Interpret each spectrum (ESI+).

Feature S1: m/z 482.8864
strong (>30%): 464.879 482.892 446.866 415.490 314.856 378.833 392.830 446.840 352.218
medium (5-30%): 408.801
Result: Mass differences fit H2O to 464.879, 2 H2O to 446.866. No formula scored well. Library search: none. Eluted at 1.3 min.

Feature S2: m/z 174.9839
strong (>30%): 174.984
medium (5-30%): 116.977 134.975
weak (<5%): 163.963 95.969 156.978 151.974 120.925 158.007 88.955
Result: Likely inorganic or metal-containing ion. This scan alone may not settle the call. Eluted at 0.9 min.

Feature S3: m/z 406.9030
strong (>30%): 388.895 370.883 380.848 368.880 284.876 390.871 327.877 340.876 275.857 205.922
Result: Mass differences fit H2O to 388.895, 2 H2O to 370.883. No formula scored well. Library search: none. Eluted at 1.3 min.

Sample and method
Sample origin: Homo sapiens
Acquired on: maXis
Study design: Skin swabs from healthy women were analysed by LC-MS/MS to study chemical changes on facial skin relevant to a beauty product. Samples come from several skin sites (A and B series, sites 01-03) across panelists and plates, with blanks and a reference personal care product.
Method: C18 reverse phase, ESI positive, maXis
Extract: ethanol-water 1:1
Material: facial skin swab
Clinical group: healthy
Dataset: Shiseido skin samples
Keywords: skin, beauty products
MassIVE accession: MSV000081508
